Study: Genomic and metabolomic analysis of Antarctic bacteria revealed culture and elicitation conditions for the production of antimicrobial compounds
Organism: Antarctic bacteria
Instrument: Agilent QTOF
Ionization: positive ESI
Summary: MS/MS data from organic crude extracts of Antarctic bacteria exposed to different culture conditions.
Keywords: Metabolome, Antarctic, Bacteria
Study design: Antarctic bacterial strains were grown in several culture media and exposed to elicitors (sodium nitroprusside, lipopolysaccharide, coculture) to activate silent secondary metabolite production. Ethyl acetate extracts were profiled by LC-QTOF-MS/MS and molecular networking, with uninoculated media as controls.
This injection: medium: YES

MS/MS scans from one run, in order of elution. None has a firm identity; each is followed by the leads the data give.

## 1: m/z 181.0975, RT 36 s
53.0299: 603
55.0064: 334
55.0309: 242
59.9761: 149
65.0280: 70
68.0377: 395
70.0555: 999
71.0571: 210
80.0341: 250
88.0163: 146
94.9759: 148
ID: Best ion formula, uncertain: C9H13N2O2+. A better scan would help confirm this. Some main peaks are unassigned, so the spectrum may be mixed.

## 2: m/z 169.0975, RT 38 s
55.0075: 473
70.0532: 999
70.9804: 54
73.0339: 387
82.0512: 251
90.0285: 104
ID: Ion C8H13N2O2+, likely [M+H]+ of C8H12N2O2; structure open. A better scan would help confirm this. Estimated probability 0.72.

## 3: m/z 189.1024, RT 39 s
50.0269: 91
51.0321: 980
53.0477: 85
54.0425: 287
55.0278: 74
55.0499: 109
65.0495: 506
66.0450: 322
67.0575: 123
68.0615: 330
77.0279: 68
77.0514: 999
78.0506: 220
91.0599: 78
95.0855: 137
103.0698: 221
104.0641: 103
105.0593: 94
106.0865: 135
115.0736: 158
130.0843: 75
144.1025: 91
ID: By mass alone: 95.0855 C7H11+, 55.0278 C2H3N2+. No formula scored well. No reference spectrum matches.

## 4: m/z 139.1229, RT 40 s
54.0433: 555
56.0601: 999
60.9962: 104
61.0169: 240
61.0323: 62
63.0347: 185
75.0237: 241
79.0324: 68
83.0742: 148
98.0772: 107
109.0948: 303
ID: The ion is C8H15N2+. A better scan would help confirm this. Some main peaks are unassigned, so the spectrum may be mixed.

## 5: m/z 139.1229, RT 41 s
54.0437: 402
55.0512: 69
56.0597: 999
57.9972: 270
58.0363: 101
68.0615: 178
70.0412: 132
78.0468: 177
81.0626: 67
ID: The ion is C8H15N2+. A better scan would help confirm this. Some main peaks are unassigned, so the spectrum may be mixed.

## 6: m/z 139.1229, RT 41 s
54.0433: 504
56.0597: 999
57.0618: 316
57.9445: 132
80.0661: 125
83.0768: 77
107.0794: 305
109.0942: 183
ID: The ion is C8H15N2+. A better scan would help confirm this. Some main peaks are unassigned, so the spectrum may be mixed.

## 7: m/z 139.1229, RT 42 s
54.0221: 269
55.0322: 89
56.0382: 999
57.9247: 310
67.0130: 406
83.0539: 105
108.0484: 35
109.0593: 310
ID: Best ion formula, uncertain: C8H15N2+. Estimated probability 0.66.
Candidates for C8H15N2 [M]+, with the chance of each: C4mim, CCCCn1cc[n+](C)c1, p=30%; something else, p=70%

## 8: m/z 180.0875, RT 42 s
51.0233: 129 = C4H3+ loss of C3H7N5O
52.0063: 161
53.0127: 999 = C2HN2+ loss of C5H9N3O
54.0203: 243
55.0330: 75
56.0126: 220 = C2H2NO+ loss of C5H8N4
56.0228: 85
56.0377: 135
65.0120: 584 = C3HN2+ loss of C4H9N3O
66.0196: 227
67.0259: 166
68.0348: 111
70.0659: 262 = C4H8N+ loss of C3H2N4O
75.0224: 228
76.0228: 122
77.0412: 76
78.0398: 70
80.0503: 98 = C5H6N+ loss of C2H4N4O
82.0664: 108 = C5H8N+ loss of C2H2N4O
83.0368: 107
110.0292: 238
127.0507: 143
ID: Ion C7H10N5O+, likely [M+H]+ of C7H9N5O; structure open. A better scan would help confirm this. Estimated probability 0.88.
Candidates, with the chance of each: 7-Ethyl-guanine, CC[n+]1c[nH]c2nc(N)[nH]c(=O)c21 as [M+H]+, p=11%; CN(C)c1nc2nc[nH]c2c(=O)[nH]1 as [M+H]+, p=9%; N2-Ethyl-guanine, CCNc1nc2nc[nH]c2c(=O)[nH]1 as [M+H]+, p=3%; 2-amino-9-ethyl-1,7-dihydropurin-9-ium-6-one, CC[n+]1c[nH]c2c(=O)[nH]c(N)nc21 as [M+H]+, p=3%; something else, p=74%

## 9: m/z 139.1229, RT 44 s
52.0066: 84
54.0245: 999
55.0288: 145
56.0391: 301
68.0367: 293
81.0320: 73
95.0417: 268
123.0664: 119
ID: Best ion formula, uncertain: C8H15N2+. A better scan would help confirm this. Some main peaks are unassigned, so the spectrum may be mixed.

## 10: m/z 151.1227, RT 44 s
51.0229: 82 = C4H3+ loss of C5H12N2
53.0394: 97 = C4H5+ loss of C5H10N2
54.0336: 999 = C3H4N+ loss of C6H11N
55.0358: 71
55.0542: 187 = C4H7+ loss of C5H8N2
68.0479: 409 = C4H6N+ loss of C5H9N
77.0382: 103 = C6H5+ loss of C3H10N2
80.0494: 90 = C5H6N+ loss of C4H9N
89.0334: 123
92.0497: 60 = C6H6N+ loss of C3H9N
95.0619: 87
108.0631: 82
118.0649: 145
ID: Ion C9H15N2+, likely [M+H]+ of C9H14N2; structure open. Estimated probability 0.82.

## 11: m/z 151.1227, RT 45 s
51.0224: 331 = C4H3+ loss of C5H12N2
53.0403: 490
54.0348: 999 = C3H4N+ loss of C6H11N
56.0556: 48
65.0373: 770 = C5H5+ loss of C4H10N2
67.0404: 279
68.0485: 48 = C4H6N+ loss of C5H9N
78.0358: 50
81.0451: 240 = C4H5N2+ loss of C5H10
93.0431: 152 = C5H5N2+ loss of C4H10
95.0599: 200 = C5H7N2+ loss of C4H8
120.0645: 144
ID: Ion C9H15N2+, likely [M+H]+ of C9H14N2; structure open. Estimated probability 0.89.
Candidates for C9H14N2 [M+H]+, with the chance of each: Pentylpyrazine, CCCCCc1cnccn1, p=5%; 3-(3-aminocyclohexyl)prop-2-enenitrile, N#CC=CC1CCCC(N)C1, p=5%; N-(3-methylbut-3-enyl)pyrrol-1-amine, C=C(C)CCNn1cccc1, p=3%; something else, p=87%

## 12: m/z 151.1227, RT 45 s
51.0213: 158 = C4H3+ loss of C5H12N2
53.0396: 159 = C4H5+ loss of C5H10N2
54.0338: 999 = C3H4N+ loss of C6H11N
55.0385: 135
56.0492: 154 = C3H6N+ loss of C6H9N
56.9409: 76
65.0420: 82
68.0470: 86
77.0362: 233
80.0503: 110 = C5H6N+ loss of C4H9N
93.0421: 92
96.0561: 93
ID: Ion C9H15N2+, likely [M+H]+ of C9H14N2; structure open. Estimated probability 0.82.

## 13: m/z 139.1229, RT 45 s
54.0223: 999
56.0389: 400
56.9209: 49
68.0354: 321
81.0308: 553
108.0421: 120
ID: Ion C8H15N2+, likely [M+H]+ of C8H14N2; structure open. A better scan would help confirm this. Estimated probability 0.72.

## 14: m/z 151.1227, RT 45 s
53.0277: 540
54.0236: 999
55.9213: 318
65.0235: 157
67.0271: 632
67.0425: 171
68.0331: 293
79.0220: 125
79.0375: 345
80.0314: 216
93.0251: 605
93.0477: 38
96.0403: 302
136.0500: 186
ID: Best ion formula, uncertain: C9H15N2+. A better scan would help confirm this. Some main peaks are unassigned, so the spectrum may be mixed.

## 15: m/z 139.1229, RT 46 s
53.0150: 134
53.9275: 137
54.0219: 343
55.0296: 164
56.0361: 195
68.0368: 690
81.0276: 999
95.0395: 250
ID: Best ion formula, uncertain: C8H15N2+. A better scan would help confirm this. Some main peaks are unassigned, so the spectrum may be mixed.

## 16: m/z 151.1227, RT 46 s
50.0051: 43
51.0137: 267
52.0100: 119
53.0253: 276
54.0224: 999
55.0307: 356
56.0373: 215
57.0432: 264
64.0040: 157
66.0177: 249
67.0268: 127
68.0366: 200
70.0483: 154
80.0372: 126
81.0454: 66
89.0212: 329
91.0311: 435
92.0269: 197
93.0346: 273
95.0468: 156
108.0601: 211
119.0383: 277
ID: Best ion formula, uncertain: C9H15N2+. Some main peaks are unassigned, so the spectrum may be mixed.

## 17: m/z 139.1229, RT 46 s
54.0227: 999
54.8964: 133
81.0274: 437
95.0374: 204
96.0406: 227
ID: Best ion formula, uncertain: C8H15N2+. Some main peaks are unassigned, so the spectrum may be mixed.

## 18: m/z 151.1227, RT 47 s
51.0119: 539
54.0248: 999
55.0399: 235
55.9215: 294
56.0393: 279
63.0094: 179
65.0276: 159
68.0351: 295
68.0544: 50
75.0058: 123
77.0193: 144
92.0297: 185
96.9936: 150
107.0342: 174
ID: The ion is C9H15N2+. A better scan would help confirm this. Some main peaks are unassigned, so the spectrum may be mixed.

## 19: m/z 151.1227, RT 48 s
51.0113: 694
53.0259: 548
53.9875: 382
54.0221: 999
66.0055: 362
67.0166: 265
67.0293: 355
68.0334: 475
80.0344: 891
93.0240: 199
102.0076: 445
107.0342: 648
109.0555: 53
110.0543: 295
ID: Best ion formula, uncertain: C9H15N2+. Some main peaks are unassigned, so the spectrum may be mixed.

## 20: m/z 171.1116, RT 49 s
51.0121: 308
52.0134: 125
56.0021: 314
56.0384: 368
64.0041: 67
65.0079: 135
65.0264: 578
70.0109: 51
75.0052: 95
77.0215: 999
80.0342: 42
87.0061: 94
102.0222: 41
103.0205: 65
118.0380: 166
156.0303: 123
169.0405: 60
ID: Best ion formula, uncertain: C8H15N2O2+. A better scan would help confirm this. Some main peaks are unassigned, so the spectrum may be mixed.

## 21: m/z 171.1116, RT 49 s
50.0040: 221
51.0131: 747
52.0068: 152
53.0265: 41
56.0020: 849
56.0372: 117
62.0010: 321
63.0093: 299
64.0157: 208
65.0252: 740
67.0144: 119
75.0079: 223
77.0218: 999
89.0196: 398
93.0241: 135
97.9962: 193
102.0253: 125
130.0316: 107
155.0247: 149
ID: Best ion formula, uncertain: C8H15N2O2+. A better scan would help confirm this. Some main peaks are unassigned, so the spectrum may be mixed.

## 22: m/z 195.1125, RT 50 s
51.0336: 80
53.0482: 212
54.0482: 211
56.0564: 34
63.0366: 123
65.0485: 141
68.0620: 627
69.0664: 119
70.0767: 999
71.0809: 78
78.0490: 281
82.0767: 60
84.0971: 111
85.0530: 124
88.0428: 130
94.0659: 141 = C6H8N+ loss of C4H7NO2
98.0741: 294
106.0804: 55
113.0553: 91
115.0775: 74
139.0809: 237
ID: Best ion formula, uncertain: C10H15N2O2+. A better scan would help confirm this. Estimated probability 0.78.
Candidates for C10H14N2O2 [M+H]+, with the chance of each: O=C1C2CCCN2C(=O)C2CCCN12, p=17%; something else, p=83%
